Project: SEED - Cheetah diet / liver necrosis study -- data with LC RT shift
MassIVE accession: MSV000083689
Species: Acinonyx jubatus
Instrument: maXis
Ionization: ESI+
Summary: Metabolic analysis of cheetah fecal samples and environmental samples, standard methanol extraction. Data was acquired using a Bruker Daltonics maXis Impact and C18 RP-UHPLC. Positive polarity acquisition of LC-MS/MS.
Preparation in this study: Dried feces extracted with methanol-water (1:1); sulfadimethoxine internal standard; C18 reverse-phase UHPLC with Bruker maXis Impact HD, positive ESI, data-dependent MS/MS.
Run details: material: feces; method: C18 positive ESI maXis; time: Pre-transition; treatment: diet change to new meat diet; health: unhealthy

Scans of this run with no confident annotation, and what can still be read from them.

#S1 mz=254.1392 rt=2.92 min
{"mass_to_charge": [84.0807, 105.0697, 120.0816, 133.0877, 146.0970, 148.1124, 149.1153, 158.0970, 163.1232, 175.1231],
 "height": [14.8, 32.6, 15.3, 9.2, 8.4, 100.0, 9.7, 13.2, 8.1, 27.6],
 "ann": ["C5H10N+", "C8H9+", "C8H10N+", "", "C10H12N+", "C10H14N+", "", "C11H12N+ (C2H8O4 lost)", "", ""]}
Result: Likely formula C13H19NO4 ([M+H]+, ion C13H20NO4+). Confidence 0.76.

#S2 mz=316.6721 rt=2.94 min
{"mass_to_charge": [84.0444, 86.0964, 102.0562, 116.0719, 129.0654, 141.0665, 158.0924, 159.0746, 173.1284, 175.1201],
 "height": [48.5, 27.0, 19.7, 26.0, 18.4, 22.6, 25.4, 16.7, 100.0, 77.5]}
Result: Low-mass fragments fit 86.0964 C5H12N+, 84.0444 C4H6NO+. Often a marker: 86.0964 (leucine or isoleucine immonium), 84.0444 (glutamate or glutamine fragment); isomers are possible. No confident formula. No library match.

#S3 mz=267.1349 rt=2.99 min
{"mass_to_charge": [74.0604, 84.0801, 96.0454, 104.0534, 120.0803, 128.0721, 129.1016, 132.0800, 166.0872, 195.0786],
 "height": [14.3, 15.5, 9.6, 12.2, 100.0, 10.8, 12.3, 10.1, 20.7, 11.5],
 "ann": ["C3H8NO+", "C5H10N+", "", "", "C8H10N+", "", "C6H13N2O+", "C9H10N+", "C9H12NO2+", ""]}
Result: Likely H-Thr-Phe-OH, CC(O)C(N)C(=O)NC(Cc1ccccc1)C(=O)O or a close isomer (C13H18N2O4, [M+H]+). Class: Carboxylic acids and derivatives. This scan alone may not settle the call. Confidence 0.77.
Possible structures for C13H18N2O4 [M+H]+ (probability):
H-Thr-Phe-OH, CC(O)C(N)C(=O)NC(Cc1ccccc1)C(=O)O (36%)
other (64%)

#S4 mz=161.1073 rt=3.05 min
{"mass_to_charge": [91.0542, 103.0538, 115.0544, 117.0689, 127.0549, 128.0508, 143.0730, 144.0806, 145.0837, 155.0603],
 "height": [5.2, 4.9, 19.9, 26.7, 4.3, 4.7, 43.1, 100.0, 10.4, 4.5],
 "ann": ["C7H7+ (C3H6N2 lost)", "C8H7+ (C2H6N2 lost)", "C9H7+ (CH6N2 lost)", "C9H9+ (CH4N2 lost)", "", "", "C10H9N+•", "C10H10N+ (NH3 lost)", "", ""]}
Result: Likely Tryptamine, NCCc1c[nH]c2ccccc12 (C10H12N2, [M+H]+). Confidence 0.83.
Possible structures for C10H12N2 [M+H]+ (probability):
Tryptamine, NCCc1c[nH]c2ccccc12 (83%)
other (17%)

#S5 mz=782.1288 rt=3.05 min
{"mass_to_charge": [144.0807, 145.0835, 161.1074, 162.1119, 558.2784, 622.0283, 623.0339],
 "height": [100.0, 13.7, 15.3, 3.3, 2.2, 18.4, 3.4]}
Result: Low-mass fragments fit 161.1074 C10H13N2+, 144.0807 C10H10N+. No confident formula. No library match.

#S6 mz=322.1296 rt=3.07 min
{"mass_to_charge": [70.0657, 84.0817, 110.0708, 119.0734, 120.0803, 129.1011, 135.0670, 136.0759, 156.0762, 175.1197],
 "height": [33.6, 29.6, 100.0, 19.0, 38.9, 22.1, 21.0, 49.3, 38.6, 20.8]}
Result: Low-mass fragments fit 136.0759 C8H10NO+, 135.0670 C6H7N4+, 110.0708 C5H8N3+, 70.0657 C4H8N+. Often a marker: 136.0759 (tyrosine immonium), 110.0708 (histidine immonium), 70.0657 (proline immonium); isomers are possible. No confident formula. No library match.

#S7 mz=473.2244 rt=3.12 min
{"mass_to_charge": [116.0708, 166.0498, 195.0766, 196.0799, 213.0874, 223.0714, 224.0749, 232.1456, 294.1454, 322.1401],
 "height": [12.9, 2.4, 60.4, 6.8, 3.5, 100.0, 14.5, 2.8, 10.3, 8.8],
 "ann": ["C5H10NO2+", "", "C9H11N2O3+", "", "", "C10H11N2O4+", "", "", "C14H20N3O4+", "C15H20N3O5+"]}
Result: Tentative composition C20H33N4O9+. This ion alone may not settle the call. Confidence 0.62.

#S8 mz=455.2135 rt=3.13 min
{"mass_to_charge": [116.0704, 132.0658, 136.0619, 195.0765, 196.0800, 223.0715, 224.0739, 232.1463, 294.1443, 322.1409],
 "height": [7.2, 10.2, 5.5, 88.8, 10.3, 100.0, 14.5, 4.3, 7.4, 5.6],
 "ann": ["C5H10NO2+", "C5H10NO3+", "", "C9H11N2O3+", "", "C10H11N2O4+", "", "", "C14H20N3O4+", ""]}
Result: Tentative composition C20H31N4O8+. This ion alone may not settle the call. Confidence 0.62.

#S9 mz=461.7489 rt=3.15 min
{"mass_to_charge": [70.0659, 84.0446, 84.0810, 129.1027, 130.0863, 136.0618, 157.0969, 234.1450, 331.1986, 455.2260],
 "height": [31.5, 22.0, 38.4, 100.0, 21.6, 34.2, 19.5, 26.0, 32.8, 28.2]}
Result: Low-mass fragments fit 157.0969 C7H13N2O2+, 136.0618 C5H6N5+, 130.0863 C6H12NO2+, 129.1027 C6H13N2O+, 84.0810 C5H10N+, 84.0446 C4H6NO+. Often a marker: 136.0618 (protonated adenine), 84.0810 (lysine or pipecolate immonium), 84.0446 (glutamate or glutamine fragment); isomers are possible. No confident formula. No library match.

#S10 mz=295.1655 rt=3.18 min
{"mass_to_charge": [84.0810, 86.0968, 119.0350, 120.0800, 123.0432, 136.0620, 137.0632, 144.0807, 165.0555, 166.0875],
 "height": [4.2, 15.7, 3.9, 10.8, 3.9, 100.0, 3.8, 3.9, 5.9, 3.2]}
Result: The ion is C15H23N2O4+. This scan alone may not settle the call.

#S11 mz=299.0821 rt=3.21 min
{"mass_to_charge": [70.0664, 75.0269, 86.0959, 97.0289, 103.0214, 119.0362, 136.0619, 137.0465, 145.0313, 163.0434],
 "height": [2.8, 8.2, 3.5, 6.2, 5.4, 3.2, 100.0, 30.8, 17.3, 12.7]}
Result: The ion is C11H15N4O4S+.

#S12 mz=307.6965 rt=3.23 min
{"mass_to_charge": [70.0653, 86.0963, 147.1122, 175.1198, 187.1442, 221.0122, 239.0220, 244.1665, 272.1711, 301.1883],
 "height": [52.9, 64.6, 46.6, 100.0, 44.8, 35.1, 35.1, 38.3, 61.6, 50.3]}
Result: Low-mass fragments fit 86.0963 C5H12N+, 70.0653 C4H8N+. Often a marker: 86.0963 (leucine or isoleucine immonium), 70.0653 (proline immonium); isomers are possible. No confident formula. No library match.

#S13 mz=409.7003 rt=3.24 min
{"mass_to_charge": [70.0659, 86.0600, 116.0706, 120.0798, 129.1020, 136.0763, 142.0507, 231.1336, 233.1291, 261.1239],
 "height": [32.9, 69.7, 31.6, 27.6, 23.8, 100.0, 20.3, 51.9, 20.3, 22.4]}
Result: Low-mass fragments fit 136.0763 C8H10NO+, 129.1020 C6H13N2O+, 116.0706 C5H10NO2+, 86.0600 C4H8NO+. Often a marker: 136.0763 (tyrosine immonium); isomers are possible. No confident formula. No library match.

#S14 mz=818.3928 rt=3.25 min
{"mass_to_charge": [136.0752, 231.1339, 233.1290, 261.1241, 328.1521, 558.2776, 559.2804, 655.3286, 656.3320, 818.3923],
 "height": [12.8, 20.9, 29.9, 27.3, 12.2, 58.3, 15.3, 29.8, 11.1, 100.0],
 "ann": ["C8H10NO+", "C10H19N2O4+", "C13H17N2O2+", "C14H17N2O3+", "C15H18N7O2+", "C24H40N5O10+", "", "C29H47N6O11+", "", "C38H56N7O13+ precursor"]}
Result: Tentative composition C38H56N7O13+. Confidence 0.64.

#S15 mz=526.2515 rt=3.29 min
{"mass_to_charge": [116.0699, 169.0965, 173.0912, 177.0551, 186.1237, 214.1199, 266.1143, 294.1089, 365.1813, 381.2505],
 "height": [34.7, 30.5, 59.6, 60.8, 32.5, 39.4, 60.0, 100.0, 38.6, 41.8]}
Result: No confident formula. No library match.

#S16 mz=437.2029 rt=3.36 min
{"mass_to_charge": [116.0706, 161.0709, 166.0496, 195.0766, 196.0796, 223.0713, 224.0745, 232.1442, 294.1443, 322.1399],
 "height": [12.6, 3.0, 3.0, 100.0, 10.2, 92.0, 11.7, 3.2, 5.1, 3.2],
 "ann": ["C5H10NO2+", "", "", "C9H11N2O3+", "", "C10H11N2O4+", "", "", "C14H20N3O4+", ""]}
Result: Tentative composition C20H29N4O7+. Confidence 0.58.

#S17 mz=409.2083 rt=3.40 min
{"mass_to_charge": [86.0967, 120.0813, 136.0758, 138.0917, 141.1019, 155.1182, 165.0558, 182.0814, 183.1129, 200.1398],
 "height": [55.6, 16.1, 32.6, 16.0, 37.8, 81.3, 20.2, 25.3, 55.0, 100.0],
 "ann": ["C5H12N+", "C8H10N+", "C8H10NO+", "C8H12NO+", "C7H13N2O+", "C8H15N2O+", "", "C9H12NO3+", "C9H15N2O2+", "C9H18N3O2+"]}
Result: Tentatively Asn-Leu-Tyr, CC(C)CC(NC(=O)C(N)CC(N)=O)C(=O)NC(Cc1ccc(O)cc1)C(=O)O or a related isomer (C19H28N4O6, [M+H]+). Confidence 0.52.
Possible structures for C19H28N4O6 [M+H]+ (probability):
Asn-Leu-Tyr, CC(C)CC(NC(=O)C(N)CC(N)=O)C(=O)NC(Cc1ccc(O)cc1)C(=O)O (42%)
Asn-Ile-Tyr, CCC(C)C(NC(=O)C(N)CC(N)=O)C(=O)NC(Cc1ccc(O)cc1)C(=O)O (10%)
other (48%)

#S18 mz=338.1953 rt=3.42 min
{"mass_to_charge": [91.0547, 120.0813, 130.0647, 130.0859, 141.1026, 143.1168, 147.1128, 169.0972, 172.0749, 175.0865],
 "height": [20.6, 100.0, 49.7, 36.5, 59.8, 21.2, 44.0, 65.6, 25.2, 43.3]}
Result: Low-mass fragments fit 147.1128 C6H15N2O2+, 141.1026 C7H13N2O+, 130.0859 C6H12NO2+, 120.0813 C8H10N+, 91.0547 C7H7+. Often a marker: 120.0813 (phenylalanine immonium), 91.0547 (benzyl or tropylium); isomers are possible. No confident formula. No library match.

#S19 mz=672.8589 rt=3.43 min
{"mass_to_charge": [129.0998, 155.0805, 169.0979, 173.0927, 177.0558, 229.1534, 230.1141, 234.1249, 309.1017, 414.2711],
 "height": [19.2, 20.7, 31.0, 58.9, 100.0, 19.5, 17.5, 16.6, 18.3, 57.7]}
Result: No confident formula. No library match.

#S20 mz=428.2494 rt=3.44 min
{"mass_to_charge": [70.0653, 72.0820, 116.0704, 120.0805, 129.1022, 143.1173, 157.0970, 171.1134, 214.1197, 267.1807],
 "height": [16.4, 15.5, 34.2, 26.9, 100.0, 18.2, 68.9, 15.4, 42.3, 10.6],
 "ann": ["C4H8N+", "", "C5H10NO2+", "C8H10N+", "C6H13N2O+", "C7H15N2O+", "C7H13N2O2+", "C8H15N2O2+", "", ""]}
Result: Tentatively CC(C)C(NC(=O)CN)C(=O)NCC(=O)NC(C(=O)N1CCCC1C(=O)O)C(C)C or a related isomer (C19H33N5O6, [M+H]+). Class: Polypeptides. Confidence 0.57.
Possible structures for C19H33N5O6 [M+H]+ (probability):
CC(C)C(NC(=O)CN)C(=O)NCC(=O)NC(C(=O)N1CCCC1C(=O)O)C(C)C (57%)
other (43%)

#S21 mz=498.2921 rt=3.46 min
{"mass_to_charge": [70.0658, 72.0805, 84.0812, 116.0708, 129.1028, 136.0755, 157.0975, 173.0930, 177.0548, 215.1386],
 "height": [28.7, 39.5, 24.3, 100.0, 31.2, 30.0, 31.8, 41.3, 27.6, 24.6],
 "ann": ["C4H8N+", "C4H10N+", "C5H10N+", "C5H10NO2+", "C6H13N2O+", "C8H10NO+", "C7H13N2O2+", "C7H13N2O3+", "C10H9O3+", "C10H19N2O3+"]}
Result: Likely formula C23H39N5O7 ([M+H]+, ion C23H40N5O7+). This scan alone may not settle the call. Confidence 0.71.

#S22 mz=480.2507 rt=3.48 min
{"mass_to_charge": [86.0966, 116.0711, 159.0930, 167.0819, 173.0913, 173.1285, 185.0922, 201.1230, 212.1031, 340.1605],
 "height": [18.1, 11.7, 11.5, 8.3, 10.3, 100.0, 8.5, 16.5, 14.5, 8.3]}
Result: Low-mass fragments fit 173.1285 C8H17N2O2+, 167.0819 C8H11N2O2+, 116.0711 C5H10NO2+, 86.0966 C5H12N+. Often a marker: 86.0966 (leucine or isoleucine immonium); isomers are possible. No confident formula. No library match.

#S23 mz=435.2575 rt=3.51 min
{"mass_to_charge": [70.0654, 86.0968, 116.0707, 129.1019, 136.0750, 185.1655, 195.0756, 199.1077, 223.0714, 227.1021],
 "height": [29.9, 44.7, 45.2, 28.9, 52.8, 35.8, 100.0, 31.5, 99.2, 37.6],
 "ann": ["C4H8N+", "C5H12N+", "C5H10NO2+", "C6H13N2O+", "C8H10NO+", "C10H21N2O+", "C9H11N2O3+", "C9H15N2O3+", "C10H11N2O4+", "C10H15N2O4+"]}
Result: Likely formula C20H36N4O5 ([M+Na]+, ion C20H36N4NaO5+). This ion alone may not settle the call. Confidence 0.89.

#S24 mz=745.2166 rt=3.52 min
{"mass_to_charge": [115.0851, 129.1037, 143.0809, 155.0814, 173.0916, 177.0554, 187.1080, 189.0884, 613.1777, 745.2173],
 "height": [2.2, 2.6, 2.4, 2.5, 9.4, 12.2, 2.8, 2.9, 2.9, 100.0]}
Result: Low-mass fragments fit 173.0916 C7H13N2O3+, 155.0814 C7H11N2O2+. No confident formula. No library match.

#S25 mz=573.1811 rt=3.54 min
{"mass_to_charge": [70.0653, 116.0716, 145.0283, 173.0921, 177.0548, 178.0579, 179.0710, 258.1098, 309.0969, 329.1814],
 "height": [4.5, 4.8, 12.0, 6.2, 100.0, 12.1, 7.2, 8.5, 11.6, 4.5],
 "ann": ["", "", "C9H5O2+", "", "C10H9O3+", "", "C10H11O3+", "", "C15H17O7+", ""]}
Result: Tentative composition C25H33O15+. Confidence 0.77.

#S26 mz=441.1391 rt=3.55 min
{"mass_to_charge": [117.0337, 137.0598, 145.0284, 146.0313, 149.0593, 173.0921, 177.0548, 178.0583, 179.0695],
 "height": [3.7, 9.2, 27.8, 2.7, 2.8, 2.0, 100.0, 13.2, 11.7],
 "ann": ["", "C8H9O2+", "C9H5O2+", "", "", "", "C10H9O3+", "", "C10H11O3+"]}
Result: Tentative composition C20H25O11+. Confidence 0.70.
Possible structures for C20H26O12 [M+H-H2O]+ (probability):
COc1cc(C=CC(=O)OC2C(OCC3OC(O)C(O)C3O)OC(CO)C2O)ccc1O (7%)
COc1cc(C=CC(=O)OC2C(OCC(O)C(O)C(O)C=O)OC(CO)C2O)ccc1O (5%)
COc1cc(C=CC(=O)OCC2OC(OC3C(O)COC(O)C3O)C(O)C2O)ccc1O (4%)
COc1cc(C=CC(=O)OCC2OC(O)C(OC3OCC(O)C(O)C3O)C2O)ccc1O (4%)
2'-(E)-Feruloyl-3-(arabinosylxylose), COc1cc(C=CC(=O)OC2C(OC3C(O)COC(O)C3O)OC(CO)C2O)ccc1O (3%)
other (77%)

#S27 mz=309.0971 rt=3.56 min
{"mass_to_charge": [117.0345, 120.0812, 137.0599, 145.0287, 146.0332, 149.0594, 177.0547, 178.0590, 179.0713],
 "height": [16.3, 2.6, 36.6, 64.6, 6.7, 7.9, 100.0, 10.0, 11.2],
 "ann": ["", "", "C8H9O2+", "C9H5O2+", "", "C9H9O2+", "C10H9O3+", "", "C10H11O3+"]}
Result: Likely formula C15H16O7 ([M+H]+, ion C15H17O7+). Class: Cinnamic acids and derivatives. Confidence 0.87.

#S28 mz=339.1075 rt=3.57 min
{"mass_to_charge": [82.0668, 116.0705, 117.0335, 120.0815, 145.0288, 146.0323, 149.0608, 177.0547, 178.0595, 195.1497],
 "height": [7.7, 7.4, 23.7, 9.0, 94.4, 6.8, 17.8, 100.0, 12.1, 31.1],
 "ann": ["", "", "C8H5O+", "", "C9H5O2+", "", "", "C10H9O3+", "", ""]}
Result: The ion is C16H19O8+. This scan alone may not settle the call. Confidence 0.97.

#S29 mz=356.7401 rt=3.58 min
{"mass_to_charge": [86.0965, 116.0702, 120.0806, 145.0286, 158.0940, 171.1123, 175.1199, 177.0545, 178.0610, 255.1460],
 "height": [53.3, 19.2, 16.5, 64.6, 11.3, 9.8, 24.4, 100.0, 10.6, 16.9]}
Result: Low-mass fragments fit 120.0806 C8H10N+, 116.0702 C5H10NO2+, 86.0965 C5H12N+. Often a marker: 120.0806 (phenylalanine immonium), 86.0965 (leucine or isoleucine immonium); isomers are possible. No confident formula. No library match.

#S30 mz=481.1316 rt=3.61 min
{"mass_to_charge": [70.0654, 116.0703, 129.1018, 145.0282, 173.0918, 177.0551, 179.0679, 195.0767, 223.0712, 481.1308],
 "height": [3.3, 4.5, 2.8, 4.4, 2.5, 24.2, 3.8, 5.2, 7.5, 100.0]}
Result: Low-mass fragments fit 173.0918 C7H13N2O3+, 116.0703 C5H10NO2+, 70.0654 C4H8N+. No confident formula. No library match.
